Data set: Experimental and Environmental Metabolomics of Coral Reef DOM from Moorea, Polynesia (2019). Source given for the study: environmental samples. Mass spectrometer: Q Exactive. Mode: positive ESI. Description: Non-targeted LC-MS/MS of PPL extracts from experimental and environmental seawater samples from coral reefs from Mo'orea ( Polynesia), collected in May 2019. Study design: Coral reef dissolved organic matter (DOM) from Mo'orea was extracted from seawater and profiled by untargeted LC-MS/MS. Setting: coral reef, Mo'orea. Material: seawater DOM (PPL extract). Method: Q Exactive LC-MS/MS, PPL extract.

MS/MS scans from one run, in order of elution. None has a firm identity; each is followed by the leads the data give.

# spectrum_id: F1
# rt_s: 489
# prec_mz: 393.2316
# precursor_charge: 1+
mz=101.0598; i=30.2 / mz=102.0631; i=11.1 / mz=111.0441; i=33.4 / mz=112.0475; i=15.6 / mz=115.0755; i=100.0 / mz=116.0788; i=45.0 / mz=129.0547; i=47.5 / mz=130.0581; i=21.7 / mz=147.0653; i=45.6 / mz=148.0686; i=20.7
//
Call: Likely formula C18H30O8 ([M+NH4]+, ion C18H34NO8+). Likely class: Carboxylic acids and derivatives. The selected precursor is its M+1 isotope peak. Confidence 0.88.

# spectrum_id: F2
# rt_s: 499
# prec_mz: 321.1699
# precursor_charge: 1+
mz=81.0701; i=43.4; ann=C6H9+ / mz=95.0856; i=41.6; ann=C7H11+ / mz=107.0857; i=53.4; ann=C8H11+ / mz=121.1014; i=41.8; ann=C9H13+ / mz=133.1012; i=43.9; ann=C10H13+ / mz=175.1121; i=42.4; ann=C12H15O+ / mz=275.1645; i=42.6; ann=C17H23O3+ / mz=303.1593; i=70.5; ann=C18H23O4+ / mz=303.1957; i=48.6 / mz=321.1695; i=100.0; ann=C18H25O5+ precursor
//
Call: Likely formula C18H24O5 ([M+H]+, ion C18H25O5+). Confidence 0.79.

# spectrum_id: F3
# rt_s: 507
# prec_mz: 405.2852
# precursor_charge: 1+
mz=81.0701; i=18.5; ann=C6H9+ / mz=93.0700; i=15.6; ann=C7H9+ / mz=95.0857; i=26.7; ann=C7H11+ / mz=107.0857; i=16.4; ann=C8H11+ / mz=121.1013; i=23.3; ann=C9H13+ / mz=147.1169; i=17.2; ann=C11H15+ / mz=165.1276; i=20.5; ann=C11H17O+ / mz=277.2167; i=100.0; ann=C18H29O2+ / mz=295.2276; i=19.0; ann=C18H31O3+ / mz=369.2646; i=19.8; ann=C21H37O5+
//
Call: Tentatively the lipid MG 18:1;O3 (C21H40O7, [M+H]+). Confidence 0.52.

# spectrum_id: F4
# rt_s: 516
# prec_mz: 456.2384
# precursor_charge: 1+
mz=81.0701; i=19.6; ann=C6H9+ / mz=95.0856; i=5.8; ann=C7H11+ / mz=99.0805; i=100.0; ann=C6H11O+ / mz=115.0755; i=14.4; ann=C6H11O2+ / mz=123.0805; i=5.1; ann=C8H11O+ / mz=141.0911; i=7.6; ann=C8H13O2+ / mz=149.0235; i=22.3; ann=C8H5O3+ / mz=159.1018; i=31.9; ann=C8H15O3+ / mz=171.0806; i=16.7; ann=C12H11O+ / mz=325.1284; i=13.3
//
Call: Likely formula C26H30O6 ([M+NH4]+, ion C26H34NO6+). This scan alone may not settle the call. Confidence 0.91.

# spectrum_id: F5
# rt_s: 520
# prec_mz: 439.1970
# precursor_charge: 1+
mz=81.0701; i=19.3; ann=C6H9+ / mz=95.0857; i=5.0; ann=C7H11+ / mz=99.0442; i=5.0; ann=C5H7O2+ / mz=99.0806; i=100.0; ann=C6H11O+ / mz=115.0755; i=11.2; ann=C6H11O2+ / mz=149.0236; i=17.8; ann=C8H5O3+ / mz=159.1019; i=21.8; ann=C8H15O3+ / mz=325.1288; i=4.5; ann=C16H21O7+
//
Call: Best ion formula, uncertain: C22H31O9+. Confidence 0.65.

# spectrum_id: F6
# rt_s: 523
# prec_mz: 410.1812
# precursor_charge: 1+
mz=113.0598; i=4.5; ann=C6H9O2+ / mz=115.0755; i=19.5; ann=C6H11O2+ / mz=149.0236; i=26.7; ann=C8H5O3+ / mz=279.0868; i=100.0; ann=C14H15O6+
//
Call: Likely formula C20H24O8 ([M+NH4]+, ion C20H28NO8+). Confidence 0.83.

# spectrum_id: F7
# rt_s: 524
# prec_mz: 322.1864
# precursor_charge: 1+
mz=111.0078; i=4.7; ann=C5H3O3+ / mz=129.0184; i=100.0; ann=C5H5O4+ / mz=139.0027; i=10.1 / mz=147.0290; i=4.9; ann=C5H7O5+ / mz=157.0134; i=19.9; ann=C6H5O5+ / mz=185.0811; i=59.2 / mz=203.0915; i=7.3; ann=C9H15O5+ / mz=259.1522; i=5.3 / mz=305.1769; i=4.1
//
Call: [M+NH4]+ of C14H24O7; a weak lead is 1,3-Dibutyl citrate, CCCCOC(=O)CC(O)(CC(=O)OCCCC)C(=O)O or something close to it. Likely class: Carboxylic acids and derivatives. Confidence 0.51.
Possible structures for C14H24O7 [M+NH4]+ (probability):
- 1,3-Dibutyl citrate, CCCCOC(=O)CC(O)(CC(=O)OCCCC)C(=O)O (28%)
- 5-butoxy-3-butoxycarbonyl-3-hydroxy-5-oxopentanoic acid, CCCCOC(=O)CC(O)(CC(=O)O)C(=O)OCCCC (9%)
- other (63%)

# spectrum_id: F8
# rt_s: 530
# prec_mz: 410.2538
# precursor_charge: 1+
mz=97.0649; i=16.1; ann=C6H9O+ / mz=113.0598; i=39.3; ann=C6H9O2+ / mz=115.0755; i=100.0; ann=C6H11O2+ / mz=117.0912; i=32.9; ann=C6H13O2+ / mz=129.0700; i=48.9; ann=C10H9+ / mz=149.0235; i=60.0; ann=C8H5O3+ / mz=185.0963; i=16.5; ann=C13H13O+ / mz=279.0867; i=53.2 / mz=319.1906; i=19.9; ann=C19H27O4+ / mz=375.2207; i=15.0
//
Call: Likely formula C22H32O6 ([M+NH4]+, ion C22H36NO6+). This scan alone may not settle the call. Confidence 0.84.

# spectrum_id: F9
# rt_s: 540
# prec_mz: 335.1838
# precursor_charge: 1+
mz=81.0701; i=6.6; ann=C6H9+ / mz=89.0599; i=10.9 / mz=95.0856; i=7.9; ann=C7H11+ / mz=109.1013; i=7.6; ann=C8H13+ / mz=151.0967; i=7.3; ann=C6H15O4+ / mz=271.2061; i=7.8 / mz=299.2011; i=8.5 / mz=317.1748; i=7.5 / mz=317.2114; i=9.4 / mz=335.1834; i=100.0; ann=C17H28NaO5+ precursor
//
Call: Likely formula C17H28O5 ([M+Na]+, ion C17H28NaO5+). This ion alone may not settle the call. Confidence 0.83.

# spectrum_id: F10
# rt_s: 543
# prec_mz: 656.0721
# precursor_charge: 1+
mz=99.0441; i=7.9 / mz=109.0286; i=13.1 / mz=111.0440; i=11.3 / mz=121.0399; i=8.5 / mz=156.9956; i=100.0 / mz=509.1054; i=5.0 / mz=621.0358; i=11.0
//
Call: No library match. No confident formula. Losses from the precursor: H2O + NH3 to 621.0358. Low-mass fragments fit 111.0440 C6H7O2+, 109.0286 C6H5O2+, 99.0441 C5H7O2+.

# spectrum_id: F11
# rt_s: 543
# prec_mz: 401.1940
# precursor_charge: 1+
mz=83.0493; i=2.2; ann=C5H7O+ / mz=101.0598; i=6.3; ann=C5H9O2+ / mz=111.0442; i=14.6; ann=C6H7O2+ / mz=129.0547; i=12.8; ann=C6H9O3+ / mz=147.0652; i=7.3; ann=C6H11O4+ / mz=183.1018; i=6.0; ann=C10H15O3+ / mz=201.1122; i=18.1; ann=C10H17O4+ / mz=327.1569; i=5.4; ann=C18H24NaO4+ / mz=328.1650; i=9.6; ann=C18H25NaO4+• / mz=401.1934; i=100.0; ann=C21H30NaO6+ precursor
//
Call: Likely formula C21H30O6 ([M+Na]+, ion C21H30NaO6+). Confidence 0.77.

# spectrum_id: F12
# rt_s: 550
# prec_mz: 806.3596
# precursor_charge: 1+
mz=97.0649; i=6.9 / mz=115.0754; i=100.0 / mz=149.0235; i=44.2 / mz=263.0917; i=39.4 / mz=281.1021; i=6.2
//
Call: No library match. No confident formula. Low-mass fragments fit 115.0754 C6H11O2+, 97.0649 C6H9O+.

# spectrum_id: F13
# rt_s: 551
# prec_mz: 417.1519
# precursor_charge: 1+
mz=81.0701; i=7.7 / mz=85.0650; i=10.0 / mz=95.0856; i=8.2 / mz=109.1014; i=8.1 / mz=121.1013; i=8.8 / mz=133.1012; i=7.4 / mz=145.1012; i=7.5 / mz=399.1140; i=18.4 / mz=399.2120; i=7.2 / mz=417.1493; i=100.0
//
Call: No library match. No confident formula. Low-mass fragments fit 145.1012 C11H13+, 133.1012 C10H13+, 121.1013 C9H13+, 109.1014 C8H13+, 95.0856 C7H11+, 85.0650 C5H9O+, 81.0701 C6H9+.

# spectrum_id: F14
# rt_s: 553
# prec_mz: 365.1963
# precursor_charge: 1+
mz=89.0598; i=28.7; ann=C4H9O2+ / mz=97.0649; i=11.9; ann=C6H9O+ / mz=105.0336; i=26.0; ann=C7H5O+ / mz=117.0911; i=55.4; ann=C6H13O2+ / mz=135.1017; i=44.4; ann=C6H15O3+ / mz=143.0856; i=12.4; ann=C11H11+ / mz=157.1014; i=16.8; ann=C12H13+ / mz=185.0964; i=25.0; ann=C13H13O+ / mz=213.0914; i=17.7 / mz=251.0471; i=100.0
//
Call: Likely formula C20H28O6 ([M+H]+, ion C20H29O6+). Confidence 0.82.

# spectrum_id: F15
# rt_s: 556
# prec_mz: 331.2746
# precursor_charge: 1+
mz=81.0701; i=15.3; ann=C6H9+ / mz=95.0857; i=17.6; ann=C7H11+ / mz=107.0857; i=14.9; ann=C8H11+ / mz=109.1013; i=20.3; ann=C8H13+ / mz=119.0856; i=14.7; ann=C9H11+ / mz=163.1484; i=30.7; ann=C12H19+ / mz=215.1799; i=16.1; ann=C16H23+ / mz=271.2424; i=39.5; ann=C20H31+ / mz=313.1798; i=18.0 / mz=331.2748; i=100.0; ann=C21H35N2O+ precursor
//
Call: Best ion formula, uncertain: C21H35N2O+. This ion alone may not settle the call. Confidence 0.63.

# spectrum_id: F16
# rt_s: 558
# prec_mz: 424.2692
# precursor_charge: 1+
mz=81.0701; i=24.6; ann=C6H9+ / mz=89.0599; i=66.1 / mz=95.0858; i=24.7; ann=C7H11+ / mz=107.0857; i=21.6; ann=C8H11+ / mz=109.1014; i=20.5; ann=C8H13+ / mz=115.0755; i=30.1; ann=C6H11O2+ / mz=121.1012; i=25.6; ann=C9H13+ / mz=133.0861; i=39.2 / mz=157.1225; i=54.5; ann=C9H17O2+ / mz=283.2276; i=100.0; ann=C17H31O3+
//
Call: Best ion formula, uncertain: C23H38NO6+. Confidence 0.80.

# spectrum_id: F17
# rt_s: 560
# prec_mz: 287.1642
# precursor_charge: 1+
mz=81.0702; i=37.7; ann=C6H9+ / mz=95.0856; i=41.4; ann=C7H11+ / mz=107.0856; i=35.0; ann=C8H11+ / mz=121.0650; i=30.5; ann=C8H9O+ / mz=121.1013; i=31.3; ann=C9H13+ / mz=133.1013; i=30.5; ann=C10H13+ / mz=149.0598; i=33.8; ann=C9H9O2+ / mz=269.1539; i=56.2; ann=C18H21O2+ / mz=269.2671; i=65.5 / mz=287.1649; i=100.0; ann=C18H23O3+ precursor
//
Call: Ion formula C18H23O3+; adduct and structure open. Confidence 0.99.

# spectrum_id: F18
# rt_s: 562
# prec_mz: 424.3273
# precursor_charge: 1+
mz=81.0702; i=31.2; ann=C6H9+ / mz=89.0599; i=90.0; ann=C4H9O2+ / mz=95.0856; i=32.5; ann=C7H11+ / mz=99.0806; i=30.2; ann=C6H11O+ / mz=115.0755; i=39.7; ann=C6H11O2+ / mz=121.1014; i=29.9; ann=C9H13+ / mz=133.0862; i=46.4; ann=C6H13O3+ / mz=136.0618; i=36.3 / mz=157.1225; i=100.0; ann=C9H17O2+ / mz=283.2275; i=83.2
//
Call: Tentatively C=CCOCC(C)OCC(C)OCC(C)OCC(C)OCC(C)OCC(C)O (C21H42O7, [M+NH4]+). Likely class: Organooxygen compounds. This scan alone may not settle the call. Confidence 0.57.
Possible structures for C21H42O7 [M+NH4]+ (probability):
- C=CCOCC(C)OCC(C)OCC(C)OCC(C)OCC(C)OCC(C)O (57%)
- other (43%)

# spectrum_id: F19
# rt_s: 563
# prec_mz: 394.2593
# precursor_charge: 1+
mz=95.0856; i=8.3; ann=C7H11+ / mz=105.0701; i=8.1; ann=C8H9+ / mz=109.1013; i=8.8; ann=C8H13+ / mz=129.0183; i=100.0; ann=C5H5O4+ / mz=185.0810; i=72.9; ann=C9H13O4+ / mz=203.0912; i=9.4; ann=C9H15O5+ / mz=259.1533; i=11.8 / mz=285.1857; i=8.1; ann=C19H25O2+ / mz=359.0285; i=7.9 / mz=359.1860; i=7.7
//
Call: Likely formula C22H32O5 ([M+NH4]+, ion C22H36NO5+). Confidence 0.78.

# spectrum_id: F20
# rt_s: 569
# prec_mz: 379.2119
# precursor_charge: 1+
mz=89.0599; i=8.8 / mz=117.0911; i=74.2; ann=C6H13O2+ / mz=135.1017; i=6.2; ann=C6H15O3+ / mz=143.0857; i=100.0; ann=C11H11+ / mz=171.1170; i=26.7; ann=C13H15+ / mz=199.1120; i=12.3; ann=C14H15O+ / mz=215.1071; i=11.2; ann=C14H15O2+ / mz=217.1227; i=7.6; ann=C14H17O2+ / mz=227.1070; i=38.7 / mz=271.1332; i=10.9
//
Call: Likely formula C21H30O6 ([M+H]+, ion C21H31O6+). Confidence 0.72.

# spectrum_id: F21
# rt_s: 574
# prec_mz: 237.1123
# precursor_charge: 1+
mz=121.1013; i=47.6; ann=C9H13+ / mz=131.0857; i=25.4; ann=C10H11+ / mz=133.1013; i=42.5; ann=C10H13+ / mz=149.0963; i=29.0; ann=C10H13O+ / mz=173.1327; i=100.0 / mz=177.0913; i=35.1; ann=C11H13O2+ / mz=177.1275; i=57.9 / mz=191.1433; i=24.5 / mz=205.1225; i=30.2 / mz=219.1384; i=63.6
//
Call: Ion formula C13H17O4+; adduct and structure open. Confidence 1.00.

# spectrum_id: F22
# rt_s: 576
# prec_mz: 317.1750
mz=81.0701; i=46.6; ann=C6H9+ / mz=95.0856; i=41.9; ann=C7H11+ / mz=105.0336; i=56.8; ann=C7H5O+ / mz=105.0699; i=38.2; ann=C8H9+ / mz=106.0863; i=61.6 / mz=109.1012; i=41.7; ann=C8H13+ / mz=119.0856; i=37.8; ann=C9H11+ / mz=299.1644; i=42.2; ann=C19H23O3+ / mz=299.2010; i=54.1 / mz=317.1747; i=100.0; ann=C19H25O4+ precursor
//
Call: Ion formula C19H25O4+; adduct and structure open. Confidence 0.98.

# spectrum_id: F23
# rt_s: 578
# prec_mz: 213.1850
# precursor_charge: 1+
mz=81.0701; i=51.6; ann=C6H9+ / mz=93.0700; i=80.1; ann=C7H9+ / mz=95.0856; i=80.3; ann=C7H11+ / mz=107.0856; i=30.1; ann=C8H11+ / mz=109.1013; i=23.0; ann=C8H13+ / mz=121.1013; i=34.9 / mz=135.1170; i=30.9; ann=C10H15+ / mz=153.0909; i=22.4 / mz=157.1013; i=20.6 / mz=213.1858; i=100.0; ann=C13H25O2+ precursor
//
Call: Likely formula C13H24O2 ([M+H]+, ion C13H25O2+). Confidence 0.89.

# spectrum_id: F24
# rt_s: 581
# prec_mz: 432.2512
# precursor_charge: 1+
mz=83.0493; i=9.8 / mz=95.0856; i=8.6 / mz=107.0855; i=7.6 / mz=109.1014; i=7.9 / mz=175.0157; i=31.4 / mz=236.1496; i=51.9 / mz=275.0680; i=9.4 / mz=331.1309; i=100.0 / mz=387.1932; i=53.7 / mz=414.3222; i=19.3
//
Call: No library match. Formula candidates: C21H39NO6P+ 0.31. Losses from the precursor: C2H7N to 387.1932. Low-mass fragments fit 109.1014 C8H13+, 107.0855 C8H11+, 95.0856 C7H11+, 83.0493 C5H7O+.

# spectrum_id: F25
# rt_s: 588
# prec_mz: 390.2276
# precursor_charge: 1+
mz=107.0856; i=16.9; ann=C8H11+ / mz=135.0805; i=29.4; ann=C9H11O+ / mz=149.0962; i=16.2; ann=C10H13O+ / mz=197.0962; i=19.2; ann=C14H13O+ / mz=211.1120; i=66.8; ann=C15H15O+ / mz=212.1197; i=54.7; ann=C15H16O+• / mz=237.1276; i=100.0 / mz=253.1589; i=20.7; ann=C18H21O+ / mz=295.1697; i=23.1; ann=C20H23O2+ / mz=313.1801; i=16.7; ann=C20H25O3+
//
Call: Likely formula C22H28O5 ([M+NH4]+, ion C22H32NO5+). Confidence 0.94.

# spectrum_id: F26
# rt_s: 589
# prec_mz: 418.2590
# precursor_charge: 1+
mz=83.0494; i=5.0; ann=C5H7O+ / mz=101.0598; i=20.3; ann=C5H9O2+ / mz=111.0441; i=46.6; ann=C6H7O2+ / mz=129.0547; i=52.8; ann=C6H9O3+ / mz=147.0653; i=25.5; ann=C6H11O4+ / mz=183.1017; i=28.3; ann=C10H15O3+ / mz=201.1122; i=100.0; ann=C10H17O4+ / mz=255.1592; i=8.7; ann=C14H23O4+ / mz=329.1596; i=9.1 / mz=401.2175; i=32.3
//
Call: Best ion formula, uncertain: C24H36NO5+. Confidence 0.61.

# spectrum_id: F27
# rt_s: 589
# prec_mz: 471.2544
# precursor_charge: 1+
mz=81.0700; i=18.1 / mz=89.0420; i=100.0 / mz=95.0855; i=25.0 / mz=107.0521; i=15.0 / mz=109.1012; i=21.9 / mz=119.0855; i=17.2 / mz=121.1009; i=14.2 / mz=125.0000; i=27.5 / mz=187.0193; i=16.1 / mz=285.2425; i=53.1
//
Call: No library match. No confident formula. Low-mass fragments fit 121.1009 C9H13+, 119.0855 C9H11+, 109.1012 C8H13+, 95.0855 C7H11+, 81.0700 C6H9+.

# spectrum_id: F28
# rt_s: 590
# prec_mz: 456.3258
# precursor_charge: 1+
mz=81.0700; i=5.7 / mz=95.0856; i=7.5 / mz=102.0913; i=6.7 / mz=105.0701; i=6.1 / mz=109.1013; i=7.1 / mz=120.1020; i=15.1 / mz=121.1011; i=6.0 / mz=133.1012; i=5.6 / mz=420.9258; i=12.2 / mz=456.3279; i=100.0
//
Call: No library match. No confident formula. Low-mass fragments fit 133.1012 C10H13+, 121.1011 C9H13+, 120.1020 C5H14NO2+, 109.1013 C8H13+, 105.0701 C8H9+, 102.0913 C5H12NO+, 95.0856 C7H11+, 81.0700 C6H9+.

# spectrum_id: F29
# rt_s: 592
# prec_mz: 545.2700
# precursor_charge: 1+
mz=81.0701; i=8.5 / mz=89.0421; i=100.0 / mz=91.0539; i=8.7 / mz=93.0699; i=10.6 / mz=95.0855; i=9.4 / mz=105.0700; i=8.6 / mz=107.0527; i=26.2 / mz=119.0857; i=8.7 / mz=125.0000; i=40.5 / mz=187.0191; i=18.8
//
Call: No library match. Formula candidates: C27H46O7PS+ 0.12. Low-mass fragments fit 119.0857 C9H11+, 105.0700 C8H9+, 95.0855 C7H11+, 93.0699 C7H9+, 91.0539 C7H7+, 81.0701 C6H9+.

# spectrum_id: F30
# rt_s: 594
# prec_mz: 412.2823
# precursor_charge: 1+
mz=81.0701; i=39.4; ann=C6H9+ / mz=91.0545; i=43.8; ann=C7H7+ / mz=93.0700; i=43.5; ann=C7H9+ / mz=95.0856; i=50.6; ann=C7H11+ / mz=107.0856; i=56.9; ann=C8H11+ / mz=109.1015; i=51.3; ann=C8H13+ / mz=119.0854; i=35.5; ann=C9H11+ / mz=155.1068; i=69.9; ann=C9H15O2+ / mz=157.1013; i=48.2; ann=C12H13+ / mz=371.1640; i=100.0
//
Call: Ion formula C19H43NO6P+; adduct and structure open. Likely class: Glycerophospholipids. This scan alone may not settle the call. Confidence 0.98.

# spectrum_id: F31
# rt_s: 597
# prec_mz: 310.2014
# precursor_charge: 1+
mz=117.0911; i=21.3; ann=C6H13O2+ / mz=131.0857; i=86.4; ann=C10H11+ / mz=135.1017; i=5.8; ann=C6H15O3+ / mz=141.0700; i=5.4; ann=C11H9+ / mz=203.1068; i=100.0 / mz=293.1753; i=4.8; ann=C17H25O4+
//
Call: Likely formula C17H24O4 ([M+NH4]+, ion C17H28NO4+). Confidence 0.99.

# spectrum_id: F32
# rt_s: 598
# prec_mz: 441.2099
mz=81.0701; i=6.0; ann=C6H9+ / mz=93.0700; i=5.7; ann=C7H9+ / mz=95.0857; i=8.6; ann=C7H11+ / mz=107.0857; i=6.1; ann=C8H11+ / mz=109.1012; i=6.5; ann=C8H13+ / mz=173.0961; i=5.8; ann=C12H13O+ / mz=300.2618; i=37.0 / mz=381.1888; i=30.4; ann=C18H30NaO7+ / mz=423.2855; i=6.1 / mz=441.2103; i=100.0; ann=C20H34NaO9+ precursor
//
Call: Likely formula C20H34O9 ([M+Na]+, ion C20H34NaO9+). This scan alone may not settle the call. Confidence 0.79.

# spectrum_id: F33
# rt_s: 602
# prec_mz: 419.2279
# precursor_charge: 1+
mz=115.0754; i=100.0; ann=C6H11O2+ / mz=129.0182; i=50.4; ann=C5H5O4+ / mz=139.0026; i=13.2 / mz=157.0133; i=24.5; ann=C6H5O5+ / mz=185.0809; i=18.6; ann=C9H13O4+ / mz=217.0344; i=4.0; ann=C8H9O7+
//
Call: [M+H]+ of C20H34O9; a weak lead is CCCCOC(=O)COC(=O)CC(O)(CC(=O)OCCCC)C(=O)OCCCC or something close to it. Likely class: Carboxylic acids and derivatives. Confidence 0.51.

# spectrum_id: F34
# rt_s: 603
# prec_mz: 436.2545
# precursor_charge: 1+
mz=115.0754; i=100.0; ann=C6H11O2+ / mz=129.0183; i=37.3; ann=C5H5O4+ / mz=139.0027; i=10.0 / mz=157.0133; i=23.4; ann=C6H5O5+ / mz=185.0810; i=19.0; ann=C9H13O4+ / mz=213.0759; i=4.1; ann=C10H13O5+ / mz=217.0345; i=6.4; ann=C8H9O7+
//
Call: [M+NH4]+ of C20H34O9; a weak lead is CCCCOC(=O)COC(=O)CC(O)(CC(=O)OCCCC)C(=O)OCCCC or something close to it. Likely class: Carboxylic acids and derivatives. Confidence 0.52.
